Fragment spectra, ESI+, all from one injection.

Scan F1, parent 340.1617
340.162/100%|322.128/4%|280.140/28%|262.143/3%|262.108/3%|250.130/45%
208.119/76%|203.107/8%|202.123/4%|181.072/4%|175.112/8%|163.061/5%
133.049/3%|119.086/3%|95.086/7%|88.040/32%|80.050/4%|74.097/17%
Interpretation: Precursor loses C5H8O4 to 208.119. Fragments with one fitting formula: 95.086 C7H11+, 88.040 C3H6NO2+, 80.050 C5H6N+, 74.097 C4H12N+. Formula: undetermined. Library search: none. Eluted at 3.1 min.

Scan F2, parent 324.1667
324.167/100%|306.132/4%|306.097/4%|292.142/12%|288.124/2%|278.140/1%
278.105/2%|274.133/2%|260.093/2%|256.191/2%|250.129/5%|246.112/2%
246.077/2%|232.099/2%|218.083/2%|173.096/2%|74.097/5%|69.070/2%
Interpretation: Precursor loses CH4O to 292.142. Fragments with one fitting formula: 74.097 C4H12N+, 69.070 C5H9+. Formula: undetermined. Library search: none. Eluted at 3.1 min.

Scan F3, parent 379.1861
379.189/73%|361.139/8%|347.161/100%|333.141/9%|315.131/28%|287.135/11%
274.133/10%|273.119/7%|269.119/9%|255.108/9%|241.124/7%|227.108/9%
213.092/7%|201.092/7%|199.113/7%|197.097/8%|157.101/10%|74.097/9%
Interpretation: Precursor loses CH4O to 347.161. Fragments with one fitting formula: 157.101 C12H13+. Formula: undetermined. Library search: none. Eluted at 3.1 min.

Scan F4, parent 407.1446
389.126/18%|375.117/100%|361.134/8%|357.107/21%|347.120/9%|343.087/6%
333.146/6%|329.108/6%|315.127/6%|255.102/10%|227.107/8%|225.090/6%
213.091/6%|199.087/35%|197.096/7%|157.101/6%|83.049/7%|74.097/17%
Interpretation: Tentative composition C19H23N2O8+. Another ion of the same compound would help confirm this. Eluted at 3.1 min.

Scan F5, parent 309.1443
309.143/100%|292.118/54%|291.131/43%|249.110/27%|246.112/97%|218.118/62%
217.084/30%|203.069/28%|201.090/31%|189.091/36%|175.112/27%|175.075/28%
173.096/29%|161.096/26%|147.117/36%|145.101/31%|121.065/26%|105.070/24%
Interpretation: Precursor loses NH3 to 292.118. Formula candidates: C15H21N2O5+ (score 0.93, explains 48%). The first would be C15H20N2O5 as [M+H]+. Assuming C15H21N2O5+: fragment formulas: 292.118 C15H18NO5+, 246.112 C14H16NO3+, 218.118 C13H16NO2+, 189.091 C12H13O2+, 175.112 C12H15O+, 175.075 C11H11O2+, 173.096 C12H13O+, 161.096 C11H13O+, 147.117 C11H15+, 145.101 C11H13+, 121.065 C8H9O+, 105.070 C8H9+. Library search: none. Eluted at 3.1 min.

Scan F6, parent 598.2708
557.173/3%|216.122/12%|184.097/100% C9H14NO3+|170.081/6% C8H12NO3+|166.087/5% C9H12NO2+|157.087/3%
152.070/3%|142.086/59% C7H12NO2+|128.071/3%|125.060/36% C7H9O2+|124.076/39% C7H10NO+|111.044/3%
110.060/16% C6H8NO+|97.065/3%|82.066/5% C5H8N+|74.097/11% C4H12N+|65.069/2%
Interpretation: Tentative composition C25H44NO15+. Confidence 0.54. Eluted at 3.1 min.

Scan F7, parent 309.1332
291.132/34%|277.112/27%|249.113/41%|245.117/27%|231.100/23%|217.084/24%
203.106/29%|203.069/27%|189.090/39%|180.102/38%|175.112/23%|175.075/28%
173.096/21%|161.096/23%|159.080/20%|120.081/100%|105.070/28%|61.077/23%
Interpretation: Precursor loses C2H4O2 to 249.113, CH2O2 + H2O to 245.117. Fragments with one fitting formula: 161.096 C11H13O+, 159.080 C11H11O+, 120.081 C8H10N+, 105.070 C8H9+. Possible markers: 120.081 (phenylalanine immonium). Formula: undetermined. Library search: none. Eluted at 3.2 min.

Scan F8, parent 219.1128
219.113/11% precursor|201.105/12%|191.106/7%|191.068/4%|177.103/34% C10H13N2O+ loss of C2H2O|173.096/14%
160.076/100% C10H10NO+ loss of C2H5NO|159.117/5%|159.092/46% C10H11N2+ loss of C2H4O2|159.080/6% C11H11O+ loss of CH4N2O|149.096/4% C10H13O+ loss of C2H2N2O|145.101/9% C11H13+ loss of CH2N2O2
145.065/5% C10H9O+ loss of C2H6N2O|132.080/4% C9H10N+ loss of C3H5NO2|131.086/7% C10H11+ loss of C2H4N2O2|119.086/4% C9H11+|117.070/5% C9H9+|105.070/4%
Interpretation: Tentatively N-Acetylserotonin, CC(=O)NCCc1c[nH]c2ccc(O)cc12 or a related isomer (C12H14N2O2, [M+H]+). Likely class: Indoles and derivatives. Confidence 0.53. Eluted at 3.2 min.
Structure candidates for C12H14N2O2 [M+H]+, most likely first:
  N-Acetylserotonin, CC(=O)NCCc1c[nH]c2ccc(O)cc12 0.10
  N-[2-(2-oxo-1,3-dihydroindol-3-yl)ethyl]acetamide, CC(=O)NCCC1C(=O)Nc2ccccc21 0.09
  1-acetyl-1,2,3,3a,8,8ahexahydropyrrolo[2,3-b]indol-3a-ol, CC(=O)N1CCC2(O)c3ccccc3NC12 0.04
  not listed 0.77

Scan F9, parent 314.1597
297.131/9%|296.149/12%|282.132/13%|278.105/10%|264.088/11%|250.143/23%
250.108/19% C13H16NO4+ loss of C2H8O2|236.127/11%|236.093/18% C12H14NO4+ loss of C3H10O2|222.113/12% C12H16NO3+ loss of C3H8O3|208.097/18% C11H14NO3+|163.075/10% C10H11O2+
138.054/9% C7H8NO2+|135.080/9% C9H11O+|107.086/11% C8H11+|93.070/9% C7H9+|81.070/9% C6H9+|74.097/100% C4H12N+
Interpretation: Ion C15H24NO6+, likely [M+H]+ of C15H23NO6; structure open. Confidence 0.79. Eluted at 3.2 min.
Structure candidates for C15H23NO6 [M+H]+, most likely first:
  Sesbanimide C, C=C1COC(O)(C(OC)C(O)CC2CC(=O)NC(=O)C2)C1C 0.19
  C=C1OC(O)(C(OC)C(O)CC2CC(=O)NC(=O)C2)CC1C 0.08
  CC(=CCCC(C)C(=O)O)C1CNC(C(=O)O)C1CC(=O)O 0.07
  Sesbanimide E, C=C(CO)C(C)C(=O)C(OC)C(O)CC1CC(=O)NC(=O)C1 0.05
  not listed 0.61

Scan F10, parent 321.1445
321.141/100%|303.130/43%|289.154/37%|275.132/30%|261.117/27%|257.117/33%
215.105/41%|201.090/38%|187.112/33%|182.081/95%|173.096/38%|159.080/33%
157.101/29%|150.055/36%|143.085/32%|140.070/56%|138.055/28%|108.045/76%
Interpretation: Formula candidates: C16H21N2O5+ (score 0.81, explains 48%). The first would be C16H20N2O5 as [M+H]+. Assuming C16H21N2O5+: peaks explained: 187.112 C13H15O+, 182.081 C9H12NO3+, 173.096 C12H13O+, 159.080 C11H11O+, 157.101 C12H13+, 150.055 C8H8NO2+, 143.085 C11H11+, 140.070 C7H10NO2+, 138.055 C7H8NO2+, 108.045 C6H6NO+. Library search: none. Eluted at 3.2 min.

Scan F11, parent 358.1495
326.152/5%|323.111/13%|305.100/4%|295.116/8%|277.108/6% C15H17O5+ loss of CH7NO3|263.092/4% C14H15O5+ loss of C2H9NO3
262.105/4%|259.098/4%|217.086/4% C13H13O3+|177.090/4%|161.096/4% C11H13O+|147.080/4% C10H11O+
143.085/4%|126.055/5%|123.044/4% C7H7O2+|119.085/4% C9H11+|74.097/100%|57.070/7% C4H9+
Interpretation: Tentative composition C16H24NO8+. Confidence 0.68. Eluted at 3.2 min.

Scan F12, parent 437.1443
437.146/64% precursor|419.135/38% C21H23O9+ loss of H2O|373.131/31%|327.123/37% C19H19O5+|313.109/27%|309.112/33%
267.102/35% C17H15O3+|255.102/28% C16H15O3+|243.102/32% C15H15O3+|225.091/28% C15H13O2+|217.986/90%|213.091/28% C14H13O2+
211.111/28% C15H15O+|159.080/27% C11H11O+|135.080/27% C9H11O+|99.045/31% C5H7O2+|74.097/100%|69.034/28% C4H5O+
Interpretation: Ion C21H25O10+, likely [M+H]+ of C21H24O10; structure open. Confidence 0.84. Eluted at 3.3 min.
Structure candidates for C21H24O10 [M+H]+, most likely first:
  CC(=C1CC(C2(O)CC(O)OC2=O)OC1=O)C1(C)OC2(O)CCC=C3C(=O)OC1C32C 0.06
  CC1=C2C(OC1=O)C(O)C13C4OC(=O)C21OC1OC(=O)C(O)C13C(CC(C)(C)C)C4O 0.04
  not listed 0.90

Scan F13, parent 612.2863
609.757/2%|303.329/3%|218.042/6%|216.123/12% C10H18NO4+|184.097/100% C9H14NO3+|166.086/6% C9H12NO2+
157.086/3%|152.071/4% C8H10NO2+|142.086/61% C7H12NO2+|125.060/38% C7H9O2+|124.076/44% C7H10NO+|111.045/2%
110.060/15% C6H8NO+|97.065/3%|85.003/2%|83.049/3%|82.066/4% C5H8N+|74.097/6% C4H12N+
Interpretation: Tentative composition C26H46NO15+. This scan alone may not settle the call. Confidence 0.76. Eluted at 3.3 min.

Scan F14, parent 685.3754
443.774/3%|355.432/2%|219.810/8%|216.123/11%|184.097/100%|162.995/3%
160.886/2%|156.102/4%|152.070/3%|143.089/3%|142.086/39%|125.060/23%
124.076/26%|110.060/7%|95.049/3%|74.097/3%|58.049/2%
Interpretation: Fragments with one fitting formula: 142.086 C7H12NO2+, 125.060 C7H9O2+, 124.076 C7H10NO+, 110.060 C6H8NO+. Formula: undetermined. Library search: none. Eluted at 3.3 min.

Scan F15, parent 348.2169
348.218/100% precursor|331.130/3%|330.208/5% C20H28NO3+ loss of H2O|330.139/4%|330.098/3%|316.191/26% C19H26NO3+ loss of CH4O
302.211/3%|302.144/4%|302.107/3%|288.126/3%|284.132/3%|217.748/8%
196.134/3% C11H18NO2+|171.081/2% C12H11O+|133.064/2% C9H9O+|124.112/6% C8H14N+|107.086/2% C8H11+|74.097/21% C4H12N+
Interpretation: Ion C20H30NO4+, likely [M+H]+ of C20H29NO4; structure open. Confidence 0.81. Eluted at 3.3 min.

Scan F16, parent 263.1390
263.139/100% precursor|245.125/8%|231.149/27%|217.120/10%|217.084/13%|203.107/7% C13H15O2+ loss of CH4N2O
189.090/13%|175.112/8% C12H15O+ loss of C2H4N2O2|175.074/12%|173.096/6% C12H13O+ loss of C2H6N2O2|161.096/9% C11H13O+|157.101/8% C12H13+
152.071/25% C8H10NO2+|147.081/8% C10H11O+|145.101/8% C11H13+|143.086/7% C11H11+|131.086/7% C10H11+|119.086/8% C9H11+
Interpretation: Tentative composition C14H19N2O3+. Confidence 0.88. Eluted at 3.3 min.

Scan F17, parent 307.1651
307.164/12% precursor|289.112/4%|275.139/100% C15H19N2O3+ loss of CH4O|275.108/3%|261.115/4%|247.143/5%
247.103/3%|243.104/3%|233.119/2%|215.105/4%|201.091/4%|187.125/11%
187.074/3%|175.075/2%|173.096/4%|159.080/3%|157.101/2%|145.101/4%
Interpretation: Tentative composition C16H23N2O4+. This scan alone may not settle the call. Confidence 0.77. Eluted at 3.4 min.

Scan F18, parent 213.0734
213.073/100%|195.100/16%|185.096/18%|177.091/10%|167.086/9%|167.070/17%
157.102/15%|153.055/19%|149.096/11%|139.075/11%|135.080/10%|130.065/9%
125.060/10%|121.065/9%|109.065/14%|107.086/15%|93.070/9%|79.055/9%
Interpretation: Tentative composition C8H14NaO5+. The call may need more than this one scan. Eluted at 3.4 min.

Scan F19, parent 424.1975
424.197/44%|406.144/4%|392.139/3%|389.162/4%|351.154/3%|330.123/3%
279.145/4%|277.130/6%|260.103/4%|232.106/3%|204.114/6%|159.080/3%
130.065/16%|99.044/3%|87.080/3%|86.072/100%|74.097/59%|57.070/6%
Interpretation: Fragments with one fitting formula: 130.065 C9H8N+, 86.072 C3H8N3+, 74.097 C4H12N+, 57.070 C4H9+. Possible markers: 130.065 (indole methylene). Formula: undetermined. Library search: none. Eluted at 3.4 min.

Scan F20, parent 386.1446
351.102/4%|333.134/5%|323.113/4%|305.139/4%|287.127/4%|259.097/4% C15H15O4+
218.854/7%|215.106/4%|175.075/4%|173.096/4% C12H13O+|159.080/4% C11H11O+|117.055/43% C5H9O3+
111.044/4%|103.039/17% C4H7O3+|87.045/4%|74.097/100% C4H12N+|59.050/15% C3H7O+|57.071/7% C4H9+
Interpretation: Tentative composition C17H24NO9+. This scan alone may not settle the call. Confidence 0.80. Eluted at 3.4 min.

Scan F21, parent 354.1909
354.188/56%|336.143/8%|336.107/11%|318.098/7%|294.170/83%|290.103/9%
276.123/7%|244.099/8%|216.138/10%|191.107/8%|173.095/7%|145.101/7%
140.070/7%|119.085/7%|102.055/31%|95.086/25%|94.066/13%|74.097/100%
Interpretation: Precursor loses C2H4O2 to 294.170. Formula candidates: C18H28NO6+ (score 0.92, explains 59%). The first would be C18H27NO6 as [M+H]+. Assuming C18H28NO6+: main product ions: 294.170 C16H24NO4+, 276.123 C15H18NO4+, 191.107 C12H15O2+, 145.101 C11H13+, 140.070 C7H10NO2+, 119.085 C9H11+, 102.055 C4H8NO2+, 95.086 C7H11+, 94.066 C6H8N+, 74.097 C4H12N+. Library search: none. Eluted at 3.4 min.

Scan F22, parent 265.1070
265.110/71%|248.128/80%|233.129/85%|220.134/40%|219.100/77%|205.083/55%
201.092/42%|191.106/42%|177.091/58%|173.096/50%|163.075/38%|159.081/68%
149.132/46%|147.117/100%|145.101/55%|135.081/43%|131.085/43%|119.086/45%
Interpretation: Precursor loses CH2O2 + H2O to 201.092, C2H2O3 to 191.106. Fragments with one fitting formula: 147.117 C11H15+, 145.101 C11H13+, 135.081 C9H11O+, 131.085 C10H11+, 119.086 C9H11+. Formula: undetermined. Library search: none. Eluted at 3.5 min.

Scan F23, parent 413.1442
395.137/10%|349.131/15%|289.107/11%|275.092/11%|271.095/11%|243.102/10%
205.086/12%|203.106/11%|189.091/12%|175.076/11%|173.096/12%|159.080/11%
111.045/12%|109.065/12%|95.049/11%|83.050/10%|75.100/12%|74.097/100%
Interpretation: Tentative composition C19H25O10+. Eluted at 3.5 min.

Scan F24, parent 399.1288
257.115/14%|257.081/14% C15H13O4+|243.102/14% C15H15O3+|217.085/14%|215.108/17% C14H15O2+|215.071/14% C13H11O3+
203.107/19% C13H15O2+|201.091/18% C13H13O2+|191.071/18% C11H11O3+|177.091/14% C11H13O2+|173.096/16% C12H13O+|161.096/17% C11H13O+
153.055/16% C8H9O3+|111.044/15% C6H7O2+|109.065/20% C7H9O+|95.050/20% C6H7O+|93.070/15% C7H9+|74.097/100%
Interpretation: Tentative composition C18H23O10+. This scan alone may not settle the call. Confidence 0.77. Eluted at 3.5 min.

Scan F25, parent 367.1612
367.161/27% precursor|349.135/3%|335.125/2%|322.140/100% C15H20N3O5+ loss of CH3NO|304.129/2%|303.121/2%
289.112/2%|278.150/8% C14H20N3O3+ loss of C2H3NO3|257.117/2%|215.107/2%|201.091/2%|189.091/2%
188.082/34% C10H10N3O+|162.103/9% C9H12N3+|161.096/2%|99.044/3%|74.097/2%|69.034/3%
Interpretation: Tentative composition C16H23N4O6+. Confidence 0.76. Eluted at 3.5 min.

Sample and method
Source given for the study: environmental samples
MS platform: Q Exactive HF
Preparation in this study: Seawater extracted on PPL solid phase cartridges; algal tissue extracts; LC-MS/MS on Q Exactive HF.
Setting: kelp forest site 2
Material: seawater dissolved organic matter
Extract: PPL solid phase extraction
Water position: Benthos
Title: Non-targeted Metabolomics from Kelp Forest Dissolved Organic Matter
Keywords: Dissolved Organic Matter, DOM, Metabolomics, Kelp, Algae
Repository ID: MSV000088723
